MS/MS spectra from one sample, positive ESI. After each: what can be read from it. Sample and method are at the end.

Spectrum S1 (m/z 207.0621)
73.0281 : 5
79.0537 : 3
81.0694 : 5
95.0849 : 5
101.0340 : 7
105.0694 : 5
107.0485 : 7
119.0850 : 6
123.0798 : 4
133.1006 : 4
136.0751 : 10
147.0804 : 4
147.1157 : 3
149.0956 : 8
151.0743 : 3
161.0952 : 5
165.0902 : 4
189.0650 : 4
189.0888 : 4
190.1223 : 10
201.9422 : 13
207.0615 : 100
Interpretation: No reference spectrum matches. No formula scored well. Fragments with one fitting formula: 123.0798 C8H11O+, 107.0485 C7H7O+, 105.0694 C8H9+, 101.0340 C3H5N2O2+, 95.0849 C7H11+, 81.0694 C6H9+, 79.0537 C6H7+, 73.0281 C3H5O2+. Elutes at 3.3 min.

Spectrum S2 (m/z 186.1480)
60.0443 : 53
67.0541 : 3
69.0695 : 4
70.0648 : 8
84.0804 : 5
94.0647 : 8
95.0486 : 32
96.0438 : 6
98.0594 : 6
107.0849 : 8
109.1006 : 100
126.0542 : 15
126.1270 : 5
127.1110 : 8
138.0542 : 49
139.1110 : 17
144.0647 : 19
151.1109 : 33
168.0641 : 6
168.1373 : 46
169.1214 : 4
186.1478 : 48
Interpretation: Likely formula C10H19NO2 ([M+H]+, ion C10H20NO2+). Elutes at 3.2 min.
Ranked candidates for C10H19NO2 [M+H]+: Atagabalin, CC1CC(CN)(CC(=O)O)CC1C 0.23; other 0.77
Assigned peaks: 60.0443 C2H6NO+ (C8H14O lost); 69.0695 C5H9+ (C5H11NO2 lost); 70.0648 C4H8N+ (C6H12O2 lost); 84.0804 C5H10N+ (C5H10O2 lost); 94.0647 C6H8N+ (C4H12O2 lost); 95.0486 C6H7O+ (C4H13NO lost); 96.0438 C5H6NO+ (C5H14O lost); 98.0594 C5H8NO+ (C5H12O lost); 107.0849 C8H11+ (C2H9NO2 lost); 109.1006 C8H13+ (C2H7NO2 lost); 126.1270 C8H16N+ (C2H4O2 lost); 127.1110 C8H15O+ (C2H5NO lost); 139.1110 C9H15O+ (CH5NO lost); 151.1109 C10H15O+ (H2O + NH3 lost); 168.1373 C10H18NO+ (H2O lost); 186.1478 C10H20NO2+ precursor

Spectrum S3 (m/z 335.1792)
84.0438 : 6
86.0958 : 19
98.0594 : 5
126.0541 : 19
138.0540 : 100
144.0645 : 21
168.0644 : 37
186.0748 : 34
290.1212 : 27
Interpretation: Ion formula probably C14H27N2O7+. Elutes at 3.1 min.
Assigned peaks: 84.0438 C4H6NO+; 86.0958 C5H12N+; 98.0594 C5H8NO+; 126.0541 C6H8NO2+; 138.0540 C7H8NO2+ (C7H19NO5 lost); 144.0645 C6H10NO3+ (C8H17NO4 lost); 168.0644 C8H10NO3+ (C6H17NO4 lost); 186.0748 C8H12NO4+ (C6H15NO3 lost)

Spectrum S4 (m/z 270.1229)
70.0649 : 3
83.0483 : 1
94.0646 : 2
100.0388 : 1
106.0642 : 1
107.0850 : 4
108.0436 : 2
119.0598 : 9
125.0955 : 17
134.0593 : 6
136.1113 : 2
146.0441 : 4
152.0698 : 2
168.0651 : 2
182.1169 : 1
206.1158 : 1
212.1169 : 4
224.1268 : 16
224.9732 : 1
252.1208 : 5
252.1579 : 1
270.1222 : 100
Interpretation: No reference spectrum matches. No formula scored well. Fragments with one fitting formula: 136.1113 C9H14N+, 125.0955 C8H13O+, 119.0598 C7H7N2+, 107.0850 C8H11+, 94.0646 C6H8N+, 70.0649 C4H8N+. Elutes at 3.3 min.

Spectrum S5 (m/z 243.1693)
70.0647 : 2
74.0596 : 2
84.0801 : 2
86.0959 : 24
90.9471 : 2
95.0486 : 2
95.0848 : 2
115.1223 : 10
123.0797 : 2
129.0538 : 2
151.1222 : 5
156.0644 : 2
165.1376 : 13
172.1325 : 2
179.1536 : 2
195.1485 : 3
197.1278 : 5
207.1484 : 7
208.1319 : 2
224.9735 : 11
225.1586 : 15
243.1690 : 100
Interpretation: Ion formula probably C12H23N2O3+. This scan alone may not settle the call. Elutes at 3.2 min.
Assigned peaks: 70.0647 C4H8N+ (C8H15NO3 lost); 74.0596 C3H8NO+ (C9H15NO2 lost); 84.0801 C5H10N+ (C7H13NO3 lost); 86.0959 C5H12N+ (C7H11NO3 lost); 95.0486 C6H7O+ (C6H16N2O2 lost); 95.0848 C7H11+ (C5H12N2O3 lost); 115.1223 C6H15N2+ (C6H8O3 lost); 123.0797 C8H11O+ (C4H12N2O2 lost); 129.0538 C6H9O3+ (C6H14N2 lost); 151.1222 C9H15N2+ (C3H8O3 lost); 156.0644 C7H10NO3+ (C5H13N lost); 165.1376 C10H17N2+ (C2H6O3 lost); 172.1325 C9H18NO2+ (C3H5NO lost); 179.1536 C11H19N2+ (CH2O2 + H2O lost); 195.1485 C11H19N2O+ (CH4O2 lost); 197.1278 C10H17N2O2+ (C2H6O lost); 207.1484 C12H19N2O+ (2 H2O lost); 208.1319 C12H18NO2+ (H2O + NH3 lost); 225.1586 C12H21N2O2+ (H2O lost); 243.1690 C12H23N2O3+ precursor

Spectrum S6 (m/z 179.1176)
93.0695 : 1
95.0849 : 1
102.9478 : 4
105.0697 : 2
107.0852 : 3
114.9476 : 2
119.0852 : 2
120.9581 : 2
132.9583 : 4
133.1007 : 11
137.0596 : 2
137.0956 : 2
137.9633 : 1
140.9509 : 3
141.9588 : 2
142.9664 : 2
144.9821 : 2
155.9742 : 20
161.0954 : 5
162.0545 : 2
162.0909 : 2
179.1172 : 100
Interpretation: Ion formula probably C10H15N2O+. Elutes at 2.8 min.

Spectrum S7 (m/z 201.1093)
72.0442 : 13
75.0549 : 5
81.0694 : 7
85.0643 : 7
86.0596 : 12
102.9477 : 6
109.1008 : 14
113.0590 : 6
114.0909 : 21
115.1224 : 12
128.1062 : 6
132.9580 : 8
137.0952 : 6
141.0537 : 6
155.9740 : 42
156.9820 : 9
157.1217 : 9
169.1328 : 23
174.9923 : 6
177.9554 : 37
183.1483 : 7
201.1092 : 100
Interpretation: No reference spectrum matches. No formula scored well. Elutes at 3.4 min.

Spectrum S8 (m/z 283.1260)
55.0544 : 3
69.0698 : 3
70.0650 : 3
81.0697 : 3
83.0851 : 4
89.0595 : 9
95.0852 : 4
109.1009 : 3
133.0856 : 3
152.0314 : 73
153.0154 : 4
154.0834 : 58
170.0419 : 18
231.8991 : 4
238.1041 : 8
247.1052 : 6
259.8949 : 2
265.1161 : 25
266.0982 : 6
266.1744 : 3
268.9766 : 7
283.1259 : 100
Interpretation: Tentatively gamma-Glutamylleucine, CC(C)CC(NC(=O)CCC(N)C(=O)O)C(=O)O or a related isomer (C11H20N2O5, [M+Na]+). Elutes at 3.0 min.
Ranked candidates for C11H20N2O5 [M+Na]+: gamma-Glutamylleucine, CC(C)CC(NC(=O)CCC(N)C(=O)O)C(=O)O 0.14; gamma-Glu-Ile, CCC(C)C(NC(=O)CCC(N)C(=O)O)C(=O)O 0.05; other 0.81
Assigned peaks: 55.0544 C4H7+; 69.0698 C5H9+; 81.0697 C6H9+; 83.0851 C6H11+; 89.0595 C4H9O2+ (C7H11N2NaO3 lost); 95.0852 C7H11+ (C4H9N2NaO5 lost); 109.1009 C8H13+ (C3H7N2NaO5 lost); 133.0856 C6H13O3+ (C5H7N2NaO2 lost); 152.0314 C5H7NNaO3+ (C6H13NO2 lost); 153.0154 C5H6NaO4+ (C6H14N2O lost); 154.0834 C6H13NNaO2+ (C5H7NO3 lost); 170.0419 C5H9NNaO4+ (C6H11NO lost); 238.1041 C10H17NNaO4+ (CH3NO lost); 265.1161 C11H18N2NaO4+ (H2O lost); 283.1259 C11H20N2NaO5+ precursor

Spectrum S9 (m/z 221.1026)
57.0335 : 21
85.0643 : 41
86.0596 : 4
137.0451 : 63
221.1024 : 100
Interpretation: Likely formula C10H12N4O2 ([M+H]+, ion C10H13N4O2+). Elutes at 3.3 min.
Ranked candidates for C10H12N4O2 [M+H]+: CCC(=O)CCn1cnc2c(=O)[nH]cnc21 (in silico) 0.14; other 0.86
Assigned peaks: 57.0335 C3H5O+ (C7H8N4O lost); 85.0643 C5H9O+ (C5H4N4O lost); 86.0596 C4H8NO+ (C6H5N3O lost); 137.0451 C5H5N4O+ (C5H8O lost); 221.1024 C10H13N4O2+ precursor

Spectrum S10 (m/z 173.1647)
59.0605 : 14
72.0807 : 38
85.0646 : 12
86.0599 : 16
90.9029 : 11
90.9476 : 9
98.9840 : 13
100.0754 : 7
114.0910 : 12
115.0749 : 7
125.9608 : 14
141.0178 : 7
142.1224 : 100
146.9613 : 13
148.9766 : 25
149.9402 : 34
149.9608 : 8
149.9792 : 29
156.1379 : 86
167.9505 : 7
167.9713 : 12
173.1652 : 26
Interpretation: Likely formula C9H20N2O ([M+H]+, ion C9H21N2O+). Elutes at 2.6 min.
Assigned peaks: 59.0605 C2H7N2+ (C7H14O lost); 72.0807 C4H10N+ (C5H11NO lost); 85.0646 C5H9O+ (C4H12N2 lost); 86.0599 C4H8NO+ (C5H13N lost); 100.0754 C5H10NO+ (C4H11N lost); 114.0910 C6H12NO+ (C3H9N lost); 142.1224 C8H16NO+ (CH5N lost); 156.1379 C9H18NO+ (NH3 lost); 173.1652 C9H21N2O+ precursor

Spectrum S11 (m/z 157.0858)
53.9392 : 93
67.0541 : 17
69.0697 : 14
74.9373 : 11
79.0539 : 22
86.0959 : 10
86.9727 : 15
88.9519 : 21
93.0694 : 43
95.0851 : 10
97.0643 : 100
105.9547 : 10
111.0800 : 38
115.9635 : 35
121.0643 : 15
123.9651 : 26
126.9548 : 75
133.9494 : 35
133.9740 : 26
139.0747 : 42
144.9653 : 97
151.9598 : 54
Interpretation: Composition C8H13O3+; not identified further. Some main peaks are unassigned, so the spectrum may be mixed. Elutes at 3.4 min.

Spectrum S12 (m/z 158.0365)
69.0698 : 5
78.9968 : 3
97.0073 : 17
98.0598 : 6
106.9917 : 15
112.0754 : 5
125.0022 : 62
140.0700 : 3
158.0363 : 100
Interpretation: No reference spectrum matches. No formula scored well. Fragments with one fitting formula: 98.0598 C5H8NO+, 69.0698 C5H9+. Elutes at 2.7 min.

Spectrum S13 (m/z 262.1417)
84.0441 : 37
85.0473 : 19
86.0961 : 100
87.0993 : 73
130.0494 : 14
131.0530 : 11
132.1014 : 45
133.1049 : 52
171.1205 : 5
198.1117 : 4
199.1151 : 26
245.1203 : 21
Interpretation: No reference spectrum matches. No formula scored well. Fragments with one fitting formula: 132.1014 C6H14NO2+, 130.0494 C5H8NO3+, 86.0961 C5H12N+, 84.0441 C4H6NO+. Elutes at 3.1 min.

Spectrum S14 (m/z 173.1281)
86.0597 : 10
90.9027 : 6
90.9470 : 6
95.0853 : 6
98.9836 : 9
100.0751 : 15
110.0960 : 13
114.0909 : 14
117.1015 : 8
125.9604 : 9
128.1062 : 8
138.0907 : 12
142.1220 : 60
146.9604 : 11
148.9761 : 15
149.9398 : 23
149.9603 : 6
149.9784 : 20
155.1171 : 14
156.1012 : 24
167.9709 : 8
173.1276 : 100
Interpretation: Composition C8H17N2O2+; not identified further. Elutes at 2.5 min.

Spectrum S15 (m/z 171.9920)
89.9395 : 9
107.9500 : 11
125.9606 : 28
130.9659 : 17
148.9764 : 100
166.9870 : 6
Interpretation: Likely inorganic or metal-containing ion. Elutes at 3.1 min.

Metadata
Source given for the study: environmental samples
This injection: extract: PPL solid-phase extraction; method: laboratory 16; material: algae extract
Data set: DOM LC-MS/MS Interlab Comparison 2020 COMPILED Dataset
